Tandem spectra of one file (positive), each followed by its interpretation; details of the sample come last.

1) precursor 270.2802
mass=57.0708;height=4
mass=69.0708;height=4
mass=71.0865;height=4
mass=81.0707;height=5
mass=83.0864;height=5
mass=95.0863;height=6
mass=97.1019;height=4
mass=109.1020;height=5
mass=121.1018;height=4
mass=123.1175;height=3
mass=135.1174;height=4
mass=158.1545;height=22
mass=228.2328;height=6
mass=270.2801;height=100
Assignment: C17H36NO+; most likely C17H35NO as [M+H]+. No structure assigned. Estimated probability 0.82. Elutes at 297 s.
Annotated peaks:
270.2801 precursor
228.2328 C14H30NO+ loss of C3H6
158.1545 C9H20NO+
135.1174 C10H15+
123.1175 C9H15+
121.1018 C9H13+
109.1020 C8H13+
97.1019 C7H13+
95.0863 C7H11+
83.0864 C6H11+
81.0707 C6H9+
71.0865 C5H11+
69.0708 C5H9+
57.0708 C4H9+

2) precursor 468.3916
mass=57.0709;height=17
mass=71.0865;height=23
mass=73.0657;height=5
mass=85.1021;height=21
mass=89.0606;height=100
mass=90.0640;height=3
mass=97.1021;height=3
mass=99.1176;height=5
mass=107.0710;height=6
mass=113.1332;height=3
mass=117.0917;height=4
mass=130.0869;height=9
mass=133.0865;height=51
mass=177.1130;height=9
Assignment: [M+NH4]+ of C24H50O7; a weak lead is Hexaethylene glycol monododecyl ether, CCCCCCCCCCCCOCCOCCOCCOCCOCCOCCO or something close to it. Class: Organooxygen compounds. Estimated probability 0.56. Elutes at 314 s.
Annotated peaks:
107.0710 C4H11O3+
99.1176 C7H15+
85.1021 C6H13+
73.0657 C4H9O+
71.0865 C5H11+
57.0709 C4H9+
Ranked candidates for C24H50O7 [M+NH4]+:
Hexaethylene glycol monododecyl ether, CCCCCCCCCCCCOCCOCCOCCOCCOCCOCCO: 0.56
something else: 0.44

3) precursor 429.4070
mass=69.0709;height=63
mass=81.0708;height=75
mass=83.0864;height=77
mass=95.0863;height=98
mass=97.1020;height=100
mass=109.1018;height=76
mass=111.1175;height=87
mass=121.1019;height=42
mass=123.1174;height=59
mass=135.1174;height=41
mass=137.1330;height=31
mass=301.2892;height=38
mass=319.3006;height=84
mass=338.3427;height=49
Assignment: By mass alone: 137.1330 C10H17+, 135.1174 C10H15+, 123.1174 C9H15+, 121.1019 C9H13+, 111.1175 C8H15+, 109.1018 C8H13+, 97.1020 C7H13+, 95.0863 C7H11+, 83.0864 C6H11+, 81.0708 C6H9+, 69.0709 C5H9+. Tentative formulas, best first: C25H53N2O3+, score 0.50. Elutes at 303 s.

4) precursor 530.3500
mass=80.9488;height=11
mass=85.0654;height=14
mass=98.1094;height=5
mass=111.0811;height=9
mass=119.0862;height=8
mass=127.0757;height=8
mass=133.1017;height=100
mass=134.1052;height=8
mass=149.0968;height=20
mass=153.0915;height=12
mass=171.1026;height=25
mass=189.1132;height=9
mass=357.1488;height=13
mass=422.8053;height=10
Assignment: Ion formula probably C31H48NO6+. Estimated probability 0.64. Elutes at 308 s.
Annotated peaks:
189.1132 C9H17O4+
171.1026 C9H15O3+
153.0915 C9H13O2+
149.0968 C10H13O+
133.1017 C10H13+
127.0757 C7H11O2+
119.0862 C9H11+
111.0811 C7H11O+
85.0654 C5H9O+

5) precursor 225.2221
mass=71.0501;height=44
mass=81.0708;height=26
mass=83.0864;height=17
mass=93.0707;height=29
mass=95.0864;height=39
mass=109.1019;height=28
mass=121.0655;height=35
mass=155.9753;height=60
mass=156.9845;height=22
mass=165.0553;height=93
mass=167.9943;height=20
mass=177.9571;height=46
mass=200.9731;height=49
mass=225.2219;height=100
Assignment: C15H29O+; most likely C15H28O as [M+H]+. No structure assigned. Elutes at 295 s.

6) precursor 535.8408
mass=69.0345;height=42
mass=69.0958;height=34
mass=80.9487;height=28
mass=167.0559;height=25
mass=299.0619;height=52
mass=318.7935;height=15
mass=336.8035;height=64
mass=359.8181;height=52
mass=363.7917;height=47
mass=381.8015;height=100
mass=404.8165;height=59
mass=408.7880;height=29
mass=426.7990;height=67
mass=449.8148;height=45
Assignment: Reads as inorganic or metal-containing ion. Estimated probability 0.80. Elutes at 308 s.

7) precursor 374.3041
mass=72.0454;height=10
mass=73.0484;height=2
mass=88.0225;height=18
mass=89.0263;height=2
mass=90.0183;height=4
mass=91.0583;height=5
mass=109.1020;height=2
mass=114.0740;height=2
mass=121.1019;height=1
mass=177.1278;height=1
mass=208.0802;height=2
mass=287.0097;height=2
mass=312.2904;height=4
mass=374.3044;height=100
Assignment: Composition C22H41NNaO2+; not identified further. This ion alone may not settle the call. Elutes at 314 s.

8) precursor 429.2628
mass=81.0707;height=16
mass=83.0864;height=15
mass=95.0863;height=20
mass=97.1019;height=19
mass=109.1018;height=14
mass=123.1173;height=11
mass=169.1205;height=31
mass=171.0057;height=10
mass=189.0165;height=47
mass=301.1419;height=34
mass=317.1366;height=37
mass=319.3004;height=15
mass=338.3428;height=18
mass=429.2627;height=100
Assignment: Ion formula probably C24H38NaO5+. Estimated probability 0.89. Elutes at 312 s.
Annotated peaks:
429.2627 precursor
301.1419 C16H22NaO4+
189.0165 C8H6NaO4+
169.1205 C8H18NaO2+
123.1173 C9H15+
109.1018 C8H13+
97.1019 C7H13+
95.0863 C7H11+
83.0864 C6H11+
81.0707 C6H9+

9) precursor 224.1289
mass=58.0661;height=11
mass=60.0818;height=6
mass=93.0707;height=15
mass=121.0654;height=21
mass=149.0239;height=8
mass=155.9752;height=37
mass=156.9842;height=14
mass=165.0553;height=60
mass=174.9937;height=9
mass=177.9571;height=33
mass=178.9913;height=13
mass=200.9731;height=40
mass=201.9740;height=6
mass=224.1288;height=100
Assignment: Ion formula probably C12H18NO3+. Elutes at 310 s.

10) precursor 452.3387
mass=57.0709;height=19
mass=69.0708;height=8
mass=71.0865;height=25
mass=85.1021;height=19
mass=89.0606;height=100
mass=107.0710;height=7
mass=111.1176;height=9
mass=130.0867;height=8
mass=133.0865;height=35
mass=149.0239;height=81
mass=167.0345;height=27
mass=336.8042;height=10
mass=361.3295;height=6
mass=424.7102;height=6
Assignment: Ion formula probably C26H46NO5+. This spectrum alone may not be enough to confirm it. Estimated probability 0.61. Elutes at 313 s.
Annotated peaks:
167.0345 C8H7O4+
149.0239 C8H5O3+
111.1176 C8H15+
107.0710 C4H11O3+
85.1021 C6H13+
71.0865 C5H11+
69.0708 C5H9+
57.0709 C4H9+

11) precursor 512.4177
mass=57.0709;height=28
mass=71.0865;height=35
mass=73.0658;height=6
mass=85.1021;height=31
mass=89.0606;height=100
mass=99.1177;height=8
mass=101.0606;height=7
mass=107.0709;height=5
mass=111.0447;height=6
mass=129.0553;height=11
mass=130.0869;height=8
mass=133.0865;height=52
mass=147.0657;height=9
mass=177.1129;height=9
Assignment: [M+NH4]+ of C26H54O8; a weak lead is Dodecylheptaglycol, CCCCCCCCCCCCOCCOCCOCCOCCOCCOCCOCCO or something close to it. Class: Organooxygen compounds. Estimated probability 0.52. Elutes at 313 s.
Annotated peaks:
177.1129 C8H17O4+
147.0657 C6H11O4+
133.0865 C6H13O3+
129.0553 C6H9O3+
111.0447 C6H7O2+
107.0709 C4H11O3+
101.0606 C5H9O2+
99.1177 C7H15+
89.0606 C4H9O2+
85.1021 C6H13+
73.0658 C4H9O+
71.0865 C5H11+
57.0709 C4H9+
Ranked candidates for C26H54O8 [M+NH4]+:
Dodecylheptaglycol, CCCCCCCCCCCCOCCOCCOCCOCCOCCOCCOCCO: 0.52
something else: 0.48

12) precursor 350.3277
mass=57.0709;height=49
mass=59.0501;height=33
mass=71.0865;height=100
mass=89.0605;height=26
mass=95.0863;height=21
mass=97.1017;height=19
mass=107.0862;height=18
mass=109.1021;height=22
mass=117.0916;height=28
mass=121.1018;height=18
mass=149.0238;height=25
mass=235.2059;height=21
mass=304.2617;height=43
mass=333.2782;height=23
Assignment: Ion formula probably C19H44NO4+. This spectrum alone may not be enough to confirm it. Estimated probability 0.57. Elutes at 294 s.
Annotated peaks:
121.1018 C9H13+
117.0916 C6H13O2+
109.1021 C8H13+
107.0862 C8H11+
97.1017 C7H13+
95.0863 C7H11+
71.0865 C5H11+
59.0501 C3H7O+
57.0709 C4H9+
Ranked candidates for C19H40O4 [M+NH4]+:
2-[2-(2-tridecoxyethoxy)ethoxy]ethanol, CCCCCCCCCCCCCOCCOCCOCCO: 0.20
2-[2-(2-tridecan-2-yloxyethoxy)ethoxy]ethanol, CCCCCCCCCCCC(C)OCCOCCOCCO: 0.03
something else: 0.77

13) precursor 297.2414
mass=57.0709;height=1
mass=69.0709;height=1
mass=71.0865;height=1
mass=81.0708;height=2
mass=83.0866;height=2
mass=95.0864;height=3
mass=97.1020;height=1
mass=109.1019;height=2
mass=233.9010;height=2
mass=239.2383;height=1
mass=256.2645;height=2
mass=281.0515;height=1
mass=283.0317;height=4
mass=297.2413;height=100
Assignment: Composition C16H34NaO3+; not identified further. This ion alone may not settle the call. Estimated probability 0.98. Elutes at 315 s.
Annotated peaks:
297.2413 precursor
239.2383 C16H31O+ loss of H3NaO2
109.1019 C8H13+
97.1020 C7H13+
95.0864 C7H11+
83.0866 C6H11+
81.0708 C6H9+
71.0865 C5H11+
69.0709 C5H9+
57.0709 C4H9+

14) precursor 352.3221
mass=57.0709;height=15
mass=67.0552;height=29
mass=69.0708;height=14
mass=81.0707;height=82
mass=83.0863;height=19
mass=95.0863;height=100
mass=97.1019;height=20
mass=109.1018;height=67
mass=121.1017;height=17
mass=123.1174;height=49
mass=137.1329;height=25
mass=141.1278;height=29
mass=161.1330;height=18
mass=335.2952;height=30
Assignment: A weak lead: FA 22:3, C22H38O2, [M+NH4]+. Estimated probability 0.54. Elutes at 312 s.
Annotated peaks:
161.1330 C12H17+
141.1278 C9H17O+
137.1329 C10H17+
123.1174 C9H15+
121.1017 C9H13+
109.1018 C8H13+
97.1019 C7H13+
95.0863 C7H11+
83.0863 C6H11+
81.0707 C6H9+
69.0708 C5H9+
67.0552 C5H7+
57.0709 C4H9+

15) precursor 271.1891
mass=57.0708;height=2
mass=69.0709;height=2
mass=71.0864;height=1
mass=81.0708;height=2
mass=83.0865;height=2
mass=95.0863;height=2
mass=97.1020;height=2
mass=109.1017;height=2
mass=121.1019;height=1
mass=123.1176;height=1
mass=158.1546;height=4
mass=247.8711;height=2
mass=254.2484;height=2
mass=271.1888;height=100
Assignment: By mass alone: 109.1017 C8H13+, 71.0864 C5H11+, 69.0709 C5H9+, 57.0708 C4H9+. Elutes at 300 s.

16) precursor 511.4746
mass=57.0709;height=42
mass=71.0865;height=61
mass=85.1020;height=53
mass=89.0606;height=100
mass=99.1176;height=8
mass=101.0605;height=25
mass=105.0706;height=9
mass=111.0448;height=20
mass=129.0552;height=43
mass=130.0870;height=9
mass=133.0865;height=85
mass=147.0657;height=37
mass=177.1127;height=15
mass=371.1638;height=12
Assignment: Composition C32H63O4+; not identified further. Class: Fatty Acyls. A better scan would help confirm this. Estimated probability 0.91. Elutes at 305 s.
Annotated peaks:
147.0657 C6H11O4+
129.0552 C6H9O3+
111.0448 C6H7O2+
105.0706 C8H9+
101.0605 C5H9O2+
99.1176 C7H15+
85.1020 C6H13+
71.0865 C5H11+
57.0709 C4H9+

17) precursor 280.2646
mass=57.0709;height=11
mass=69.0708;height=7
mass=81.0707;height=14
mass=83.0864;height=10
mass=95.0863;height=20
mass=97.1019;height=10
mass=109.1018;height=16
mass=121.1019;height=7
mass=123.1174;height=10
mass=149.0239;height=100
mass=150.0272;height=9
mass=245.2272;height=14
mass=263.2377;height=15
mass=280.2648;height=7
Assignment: Composition C18H34NO+; not identified further. Estimated probability 0.96. Elutes at 309 s.
Annotated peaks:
280.2648 precursor
263.2377 C18H31O+ loss of NH3
245.2272 C18H29+ loss of H2O + NH3
123.1174 C9H15+
121.1019 C9H13+
109.1018 C8H13+
97.1019 C7H13+
95.0863 C7H11+
83.0864 C6H11+
81.0707 C6H9+
69.0708 C5H9+
57.0709 C4H9+

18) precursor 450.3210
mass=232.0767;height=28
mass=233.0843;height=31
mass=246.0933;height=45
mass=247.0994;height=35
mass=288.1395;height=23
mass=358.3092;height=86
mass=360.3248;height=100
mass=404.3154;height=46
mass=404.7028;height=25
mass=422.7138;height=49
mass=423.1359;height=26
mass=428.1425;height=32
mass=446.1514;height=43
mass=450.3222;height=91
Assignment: Composition C24H45NNaO5+; not identified further. This ion alone may not settle the call. Elutes at 304 s.

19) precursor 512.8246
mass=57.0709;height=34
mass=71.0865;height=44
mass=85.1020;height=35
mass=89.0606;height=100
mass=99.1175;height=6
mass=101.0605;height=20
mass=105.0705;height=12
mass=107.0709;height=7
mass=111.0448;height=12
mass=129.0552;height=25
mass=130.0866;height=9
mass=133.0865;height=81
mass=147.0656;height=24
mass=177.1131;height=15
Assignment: By mass alone: 133.0865 C6H13O3+, 129.0552 C6H9O3+, 111.0448 C6H7O2+, 107.0709 C4H11O3+, 105.0705 C8H9+, 101.0605 C5H9O2+, 99.1175 C7H15+, 89.0606 C4H9O2+, 85.1020 C6H13+, 71.0865 C5H11+. Elutes at 307 s.

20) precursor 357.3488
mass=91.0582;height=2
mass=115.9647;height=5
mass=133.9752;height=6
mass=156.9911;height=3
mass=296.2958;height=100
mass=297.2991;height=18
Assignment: Ion formula probably C21H45N2O2+. Estimated probability 0.65. Elutes at 309 s.
Annotated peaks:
296.2958 C19H38NO+ loss of C2H7NO
Ranked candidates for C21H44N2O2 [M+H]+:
3-(hexadecanoylamino)-N,N-dimethylpropan-1-amine oxide, CCCCCCCCCCCCCCCC(=O)NCCC[N+](C)(C)[O-]: 0.43
something else: 0.57

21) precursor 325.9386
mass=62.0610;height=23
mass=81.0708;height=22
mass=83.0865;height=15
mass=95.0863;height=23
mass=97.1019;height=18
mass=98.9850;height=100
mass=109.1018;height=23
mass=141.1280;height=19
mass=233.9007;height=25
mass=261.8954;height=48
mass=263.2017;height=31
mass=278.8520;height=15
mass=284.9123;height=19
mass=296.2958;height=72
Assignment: Reads as inorganic or metal-containing ion. A better scan would help confirm this. Estimated probability 0.78. Elutes at 302 s.

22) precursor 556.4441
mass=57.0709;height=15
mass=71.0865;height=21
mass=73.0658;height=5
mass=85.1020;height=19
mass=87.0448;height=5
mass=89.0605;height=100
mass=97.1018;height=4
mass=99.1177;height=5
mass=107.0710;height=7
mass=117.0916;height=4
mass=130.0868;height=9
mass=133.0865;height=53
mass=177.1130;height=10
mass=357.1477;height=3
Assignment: Likely Octaethylene glycol monododecyl ether, CCCCCCCCCCCCOCCOCCOCCOCCOCCOCCOCCOCCO or a close isomer (C28H58O9, [M+NH4]+). Estimated probability 0.74. Elutes at 311 s.
Annotated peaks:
177.1130 C8H17O4+
133.0865 C6H13O3+
117.0916 C6H13O2+
107.0710 C4H11O3+
99.1177 C7H15+
89.0605 C4H9O2+
87.0448 C4H7O2+
85.1020 C6H13+
73.0658 C4H9O+
71.0865 C5H11+
57.0709 C4H9+
Ranked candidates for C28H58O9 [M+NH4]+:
Octaethylene glycol monododecyl ether, CCCCCCCCCCCCOCCOCCOCCOCCOCCOCCOCCOCCO: 0.74
something else: 0.26

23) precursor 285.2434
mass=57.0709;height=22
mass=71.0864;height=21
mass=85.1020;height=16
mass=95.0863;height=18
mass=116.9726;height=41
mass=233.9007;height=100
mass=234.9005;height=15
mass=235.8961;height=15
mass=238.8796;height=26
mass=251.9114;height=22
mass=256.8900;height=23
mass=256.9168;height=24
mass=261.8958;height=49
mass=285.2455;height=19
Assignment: By mass alone: 95.0863 C7H11+, 85.1020 C6H13+, 71.0864 C5H11+. Elutes at 300 s.

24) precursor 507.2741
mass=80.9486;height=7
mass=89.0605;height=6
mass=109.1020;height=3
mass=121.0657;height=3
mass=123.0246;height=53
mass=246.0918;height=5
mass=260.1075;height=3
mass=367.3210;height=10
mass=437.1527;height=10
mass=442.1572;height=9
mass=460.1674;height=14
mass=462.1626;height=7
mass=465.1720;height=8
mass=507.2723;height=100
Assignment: By mass alone: 121.0657 C8H9O+, 109.1020 C8H13+, 89.0605 C4H9O2+. Elutes at 308 s.

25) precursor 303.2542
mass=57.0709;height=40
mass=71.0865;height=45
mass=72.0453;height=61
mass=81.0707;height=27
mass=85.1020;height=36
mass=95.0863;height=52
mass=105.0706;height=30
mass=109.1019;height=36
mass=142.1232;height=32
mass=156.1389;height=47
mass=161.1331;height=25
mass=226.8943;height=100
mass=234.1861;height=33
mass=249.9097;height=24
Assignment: Composition C17H35O4+; not identified further. Estimated probability 1.00. Elutes at 307 s.
Annotated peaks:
161.1331 C12H17+
109.1019 C8H13+
105.0706 C8H9+
95.0863 C7H11+
85.1020 C6H13+
81.0707 C6H9+
71.0865 C5H11+
57.0709 C4H9+

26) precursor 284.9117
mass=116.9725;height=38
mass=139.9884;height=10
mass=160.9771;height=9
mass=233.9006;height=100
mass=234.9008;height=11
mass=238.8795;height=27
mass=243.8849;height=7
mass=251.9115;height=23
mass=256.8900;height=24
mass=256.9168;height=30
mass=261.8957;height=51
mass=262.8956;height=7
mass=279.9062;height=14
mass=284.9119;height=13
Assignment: Reads as inorganic or metal-containing ion. Estimated probability 0.80. Elutes at 311 s.

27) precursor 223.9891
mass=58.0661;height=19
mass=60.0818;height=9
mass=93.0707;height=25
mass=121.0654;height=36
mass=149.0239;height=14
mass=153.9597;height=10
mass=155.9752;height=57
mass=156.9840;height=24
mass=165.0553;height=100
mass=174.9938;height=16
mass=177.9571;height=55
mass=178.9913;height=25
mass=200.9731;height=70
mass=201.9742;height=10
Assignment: Unassigned. Elutes at 313 s.

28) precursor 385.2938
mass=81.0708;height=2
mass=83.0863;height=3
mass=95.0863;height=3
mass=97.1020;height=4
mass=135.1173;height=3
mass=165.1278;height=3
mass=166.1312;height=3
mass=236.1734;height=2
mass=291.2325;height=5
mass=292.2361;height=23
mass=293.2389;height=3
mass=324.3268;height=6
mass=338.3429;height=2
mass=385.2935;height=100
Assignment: Ion formula probably C20H42NaO5+. This ion alone may not settle the call. Elutes at 309 s.

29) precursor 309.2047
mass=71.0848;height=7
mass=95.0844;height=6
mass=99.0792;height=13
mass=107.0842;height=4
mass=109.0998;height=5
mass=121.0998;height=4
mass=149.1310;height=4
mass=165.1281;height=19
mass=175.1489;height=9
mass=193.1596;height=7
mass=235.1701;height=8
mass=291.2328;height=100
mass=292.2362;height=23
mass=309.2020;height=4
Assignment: Composition C16H30NaO4+; not identified further. This ion alone may not settle the call. Some main peaks are unassigned, so the spectrum may be mixed. Elutes at 299 s.

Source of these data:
Organism: Mus musculus
Mass spectrometer: Q Exactive Plus
Strain: Neuro-2a
Treatment: untreated control
Material: cells
Dose: 0
Project: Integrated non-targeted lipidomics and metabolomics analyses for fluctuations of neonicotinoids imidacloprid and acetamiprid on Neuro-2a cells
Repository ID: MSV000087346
